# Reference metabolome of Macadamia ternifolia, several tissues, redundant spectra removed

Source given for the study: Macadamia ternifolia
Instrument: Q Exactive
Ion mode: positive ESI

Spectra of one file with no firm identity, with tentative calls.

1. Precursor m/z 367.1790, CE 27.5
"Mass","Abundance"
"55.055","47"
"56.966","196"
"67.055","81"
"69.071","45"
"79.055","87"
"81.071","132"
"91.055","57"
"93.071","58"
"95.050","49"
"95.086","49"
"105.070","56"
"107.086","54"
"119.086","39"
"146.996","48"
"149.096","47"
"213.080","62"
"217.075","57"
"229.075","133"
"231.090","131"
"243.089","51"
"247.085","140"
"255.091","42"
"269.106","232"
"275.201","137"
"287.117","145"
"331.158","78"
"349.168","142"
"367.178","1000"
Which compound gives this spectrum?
Reads as metal adduct ion. Estimated probability 0.56.

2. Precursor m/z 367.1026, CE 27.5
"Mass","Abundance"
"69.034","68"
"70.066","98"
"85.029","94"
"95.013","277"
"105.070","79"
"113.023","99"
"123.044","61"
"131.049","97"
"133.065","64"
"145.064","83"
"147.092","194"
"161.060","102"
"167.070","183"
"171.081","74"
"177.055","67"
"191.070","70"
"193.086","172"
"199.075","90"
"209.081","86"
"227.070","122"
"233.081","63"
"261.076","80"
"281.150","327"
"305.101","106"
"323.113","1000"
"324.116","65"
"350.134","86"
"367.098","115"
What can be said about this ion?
Tentative composition C17H19O9+. Estimated probability 0.85.
Peak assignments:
  69.034 C4H5O+
  85.029 C4H5O2+
  95.013 C5H3O2+
  105.070 C8H9+
  113.023 C5H5O3+
  123.044 C7H7O2+
  131.049 C9H7O+
  133.065 C9H9O+
  145.064 C10H9O+
  161.060 C10H9O2+
  167.070 C9H11O3+
  171.081 C12H11O+ (loss of C5H8O8)
  177.055 C10H9O3+ (loss of C7H10O6)
  191.070 C11H11O3+ (loss of C6H8O6)
  193.086 C11H13O3+ (loss of C6H6O6)
  199.075 C13H11O2+ (loss of C4H8O7)
  209.081 C11H13O4+ (loss of C6H6O5)
  227.070 C14H11O3+ (loss of C3H8O6)
  233.081 C13H13O4+ (loss of C4H6O5)
  261.076 C14H13O5+ (loss of C3H6O4)
  323.113 C16H19O7+ (loss of CO2)

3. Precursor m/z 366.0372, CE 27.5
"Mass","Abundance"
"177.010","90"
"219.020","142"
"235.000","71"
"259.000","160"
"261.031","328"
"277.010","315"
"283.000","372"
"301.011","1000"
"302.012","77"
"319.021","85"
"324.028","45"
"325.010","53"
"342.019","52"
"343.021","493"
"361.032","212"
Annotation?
Reads as metal adduct ion. Estimated probability 0.53.

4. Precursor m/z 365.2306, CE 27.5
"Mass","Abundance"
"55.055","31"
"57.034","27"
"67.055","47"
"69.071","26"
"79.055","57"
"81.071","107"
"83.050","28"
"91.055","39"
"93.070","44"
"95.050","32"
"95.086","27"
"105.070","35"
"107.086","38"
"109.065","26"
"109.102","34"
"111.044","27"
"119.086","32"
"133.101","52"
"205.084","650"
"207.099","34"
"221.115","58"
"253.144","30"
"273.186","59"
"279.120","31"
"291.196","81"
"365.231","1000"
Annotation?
Small ions: 133.101 C10H13+, 109.102 C8H13+, 107.086 C8H11+, 105.070 C8H9+, 93.070 C7H9+, 91.055 C7H7+, 79.055 C6H7+.

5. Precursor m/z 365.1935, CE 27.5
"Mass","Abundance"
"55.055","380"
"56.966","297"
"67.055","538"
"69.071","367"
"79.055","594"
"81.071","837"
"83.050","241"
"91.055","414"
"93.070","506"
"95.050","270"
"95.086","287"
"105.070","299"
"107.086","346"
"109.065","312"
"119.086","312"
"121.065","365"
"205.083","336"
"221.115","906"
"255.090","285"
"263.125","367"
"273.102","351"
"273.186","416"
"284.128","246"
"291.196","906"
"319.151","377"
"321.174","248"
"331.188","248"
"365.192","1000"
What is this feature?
Likely formula C18H30O6 ([M+Na]+, ion C18H30NaO6+). Estimated probability 0.90.
Peak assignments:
  55.055 C4H7+
  67.055 C5H7+
  69.071 C5H9+
  79.055 C6H7+
  81.071 C6H9+
  83.050 C5H7O+
  91.055 C7H7+
  93.070 C7H9+
  95.050 C6H7O+
  95.086 C7H11+
  105.070 C8H9+
  107.086 C8H11+
  109.065 C7H9O+
  119.086 C9H11+
  121.065 C8H9O+
  205.083 C10H14NaO3+ (loss of C8H16O3)
  221.115 C11H18NaO3+ (loss of C7H12O3)
  273.186 C18H25O2+ (loss of H5NaO4)
  291.196 C18H27O3+ (loss of H3NaO3)
  319.151 C16H24NaO5+ (loss of C2H6O)
  365.192 C18H30NaO6+ precursor

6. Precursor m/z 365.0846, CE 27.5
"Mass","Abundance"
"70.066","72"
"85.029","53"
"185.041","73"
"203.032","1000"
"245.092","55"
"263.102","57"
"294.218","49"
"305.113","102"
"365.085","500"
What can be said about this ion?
Neutral losses: C6H10O5 to 203.032. Small ions: 85.029 C4H5O2+.

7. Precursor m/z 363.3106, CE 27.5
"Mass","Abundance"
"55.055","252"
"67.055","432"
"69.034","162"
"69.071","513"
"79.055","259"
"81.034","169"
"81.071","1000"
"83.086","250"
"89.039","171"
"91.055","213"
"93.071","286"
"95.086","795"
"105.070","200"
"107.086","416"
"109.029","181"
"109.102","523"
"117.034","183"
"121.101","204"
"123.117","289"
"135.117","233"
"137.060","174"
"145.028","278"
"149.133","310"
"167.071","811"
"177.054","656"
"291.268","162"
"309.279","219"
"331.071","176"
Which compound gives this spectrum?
Likely formula C20H42O5 ([M+H]+, ion C20H43O5+). Estimated probability 0.86.
Peak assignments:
  55.055 C4H7+
  67.055 C5H7+
  69.034 C4H5O+
  69.071 C5H9+
  79.055 C6H7+
  81.034 C5H5O+
  81.071 C6H9+
  83.086 C6H11+
  89.039 C7H5+
  91.055 C7H7+
  93.071 C7H9+
  95.086 C7H11+
  105.070 C8H9+
  107.086 C8H11+
  109.102 C8H13+
  121.101 C9H13+
  123.117 C9H15+
  135.117 C10H15+
  149.133 C11H17+
  291.268 C20H35O+ (loss of H8O4)
  309.279 C20H37O2+ (loss of 3 H2O)

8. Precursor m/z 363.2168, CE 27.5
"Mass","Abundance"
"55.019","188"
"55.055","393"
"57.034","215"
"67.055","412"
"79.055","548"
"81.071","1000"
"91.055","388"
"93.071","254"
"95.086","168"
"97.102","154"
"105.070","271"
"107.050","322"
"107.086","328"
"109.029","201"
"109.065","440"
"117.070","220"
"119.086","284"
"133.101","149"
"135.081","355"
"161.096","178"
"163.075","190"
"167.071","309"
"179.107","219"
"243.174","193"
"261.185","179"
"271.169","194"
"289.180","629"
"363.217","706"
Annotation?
Small ions: 135.081 C9H11O+, 133.101 C10H13+, 119.086 C9H11+, 117.070 C9H9+, 109.065 C7H9O+, 109.029 C6H5O2+, 107.086 C8H11+, 107.050 C7H7O+, 105.070 C8H9+, 97.102 C7H13+, 95.086 C7H11+, 93.071 C7H9+, 91.055 C7H7+, 81.071 C6H9+.

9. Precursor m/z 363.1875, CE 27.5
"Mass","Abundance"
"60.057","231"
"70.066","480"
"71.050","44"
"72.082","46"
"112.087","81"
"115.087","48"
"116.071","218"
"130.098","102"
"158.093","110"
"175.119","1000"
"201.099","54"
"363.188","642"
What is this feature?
Tentative composition C14H27N4O7+. Estimated probability 0.53.
Peak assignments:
  70.066 C4H8N+
  71.050 C4H7O+
  72.082 C4H10N+
  112.087 C5H10N3+
  115.087 C5H11N2O+
  116.071 C5H10NO2+
  130.098 C5H12N3O+
  158.093 C6H12N3O2+
  175.119 C6H15N4O2+ (loss of C8H12O5)
  201.099 C7H13N4O3+ (loss of C7H14O4)
  363.188 C14H27N4O7+ precursor

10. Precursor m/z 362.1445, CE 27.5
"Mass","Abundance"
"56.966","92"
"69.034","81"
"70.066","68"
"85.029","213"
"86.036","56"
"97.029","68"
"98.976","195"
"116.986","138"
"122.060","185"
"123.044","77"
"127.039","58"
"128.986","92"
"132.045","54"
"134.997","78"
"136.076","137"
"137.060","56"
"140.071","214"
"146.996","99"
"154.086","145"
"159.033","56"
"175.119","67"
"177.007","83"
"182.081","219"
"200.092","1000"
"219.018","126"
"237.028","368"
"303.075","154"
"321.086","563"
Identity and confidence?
Tentative composition C15H24NO9+. Estimated probability 0.80.
Peak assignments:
  69.034 C4H5O+
  70.066 C4H8N+
  85.029 C4H5O2+
  97.029 C5H5O2+
  122.060 C7H8NO+
  123.044 C7H7O2+
  127.039 C6H7O3+
  132.045 C8H6NO+
  136.076 C8H10NO+
  137.060 C8H9O2+
  140.071 C7H10NO2+
  154.086 C8H12NO2+
  182.081 C9H12NO3+ (loss of C6H12O6)
  200.092 C9H14NO4+ (loss of C6H10O5)
Possible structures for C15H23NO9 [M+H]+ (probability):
  7% COC1CC(OC2OC(CO)C(O)C(O)C2O)C(=CC#N)C(O)C1O
  7% 5-Demethylsimmondsin, COC1C(O)CC(OC2OC(CO)C(O)C(O)C2O)C(=CC#N)C1O
  86% other

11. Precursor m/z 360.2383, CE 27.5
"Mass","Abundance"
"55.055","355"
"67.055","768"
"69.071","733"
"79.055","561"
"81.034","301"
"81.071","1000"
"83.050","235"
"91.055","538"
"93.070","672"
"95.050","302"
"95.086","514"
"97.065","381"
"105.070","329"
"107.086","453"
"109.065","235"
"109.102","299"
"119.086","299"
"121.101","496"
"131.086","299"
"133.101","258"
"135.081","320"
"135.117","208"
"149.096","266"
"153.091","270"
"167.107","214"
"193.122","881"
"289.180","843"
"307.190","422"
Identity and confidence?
Likely formula C18H30O6 ([M+NH4]+, ion C18H34NO6+). Estimated probability 0.85.
Peak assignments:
  55.055 C4H7+
  67.055 C5H7+
  69.071 C5H9+
  79.055 C6H7+
  81.034 C5H5O+
  81.071 C6H9+
  83.050 C5H7O+
  91.055 C7H7+
  93.070 C7H9+
  95.050 C6H7O+
  95.086 C7H11+
  97.065 C6H9O+
  105.070 C8H9+
  107.086 C8H11+
  109.065 C7H9O+
  109.102 C8H13+
  119.086 C9H11+
  121.101 C9H13+
  131.086 C10H11+
  133.101 C10H13+
  135.081 C9H11O+
  135.117 C10H15+
  149.096 C10H13O+
  153.091 C9H13O2+
  167.107 C10H15O2+ (loss of C8H19NO4)
  193.122 C12H17O2+ (loss of C6H17NO4)
  289.180 C18H25O3+ (loss of H9NO3)
  307.190 C18H27O4+ (loss of 2 H2O + NH3)

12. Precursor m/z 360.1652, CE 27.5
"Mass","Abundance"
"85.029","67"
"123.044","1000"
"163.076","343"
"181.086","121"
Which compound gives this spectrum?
Tentatively CC(=O)CCc1ccc(OC2OC(CO)C(O)C(O)C2O)c(O)c1 or a related isomer (C16H22O8, [M+NH4]+). Class: Organooxygen compounds. Estimated probability 0.51.
Peak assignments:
  85.029 C4H5O2+
  123.044 C7H7O2+
  163.076 C10H11O2+ (loss of C6H15NO6)
  181.086 C10H13O3+ (loss of C6H13NO5)
Possible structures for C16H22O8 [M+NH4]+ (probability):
  16% Myzodendrone, CC(=O)CCc1ccc(O)c(OC2OC(CO)C(O)C(O)C2O)c1
  8% CC(=O)CCc1ccc(OC2OC(CO)C(O)C(O)C2O)c(O)c1
  76% other

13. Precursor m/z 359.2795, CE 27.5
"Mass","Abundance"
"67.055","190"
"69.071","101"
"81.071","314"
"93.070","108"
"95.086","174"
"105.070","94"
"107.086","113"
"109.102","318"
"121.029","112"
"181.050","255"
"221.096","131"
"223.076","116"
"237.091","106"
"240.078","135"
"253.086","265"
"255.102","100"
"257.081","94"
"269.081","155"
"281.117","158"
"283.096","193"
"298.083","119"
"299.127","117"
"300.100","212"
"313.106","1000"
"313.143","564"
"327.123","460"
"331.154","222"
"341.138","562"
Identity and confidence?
Small ions: 109.102 C8H13+, 107.086 C8H11+, 105.070 C8H9+, 95.086 C7H11+, 93.070 C7H9+, 81.071 C6H9+, 69.071 C5H9+.

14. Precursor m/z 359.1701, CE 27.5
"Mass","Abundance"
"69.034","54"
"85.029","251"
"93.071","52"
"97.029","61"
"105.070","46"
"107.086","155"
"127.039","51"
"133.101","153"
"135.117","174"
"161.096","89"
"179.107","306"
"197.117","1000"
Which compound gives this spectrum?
Tentatively CC1(C)CC(OC2OC(CO)C(O)C(O)C2O)CC2(C)OC(=O)C=C12 or a related isomer (C17H26O8, [M+H]+). Class: Organooxygen compounds. Estimated probability 0.61.
Peak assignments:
  69.034 C4H5O+
  85.029 C4H5O2+
  93.071 C7H9+
  97.029 C5H5O2+
  105.070 C8H9+
  107.086 C8H11+
  127.039 C6H7O3+
  133.101 C10H13+
  135.117 C10H15+
  161.096 C11H13O+ (loss of C6H14O7)
  179.107 C11H15O2+ (loss of C6H12O6)
  197.117 C11H17O3+ (loss of C6H10O5)
Possible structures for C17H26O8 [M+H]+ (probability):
  61% CC1(C)CC(OC2OC(CO)C(O)C(O)C2O)CC2(C)OC(=O)C=C12
  39% other

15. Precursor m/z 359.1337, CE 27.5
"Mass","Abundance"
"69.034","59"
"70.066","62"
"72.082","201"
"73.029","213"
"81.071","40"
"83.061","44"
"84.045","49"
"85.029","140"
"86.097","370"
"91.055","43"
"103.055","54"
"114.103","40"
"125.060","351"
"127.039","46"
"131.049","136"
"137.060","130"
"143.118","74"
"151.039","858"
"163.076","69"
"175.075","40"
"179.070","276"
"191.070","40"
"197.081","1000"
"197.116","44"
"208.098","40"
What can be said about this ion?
Neutral losses: C6H10O5 to 197.081, C6H12O6 to 179.070. Small ions: 143.118 C7H15N2O+, 125.060 C7H9O2+, 103.055 C8H7+, 86.097 C5H12N+, 85.029 C4H5O2+, 70.066 C4H8N+.
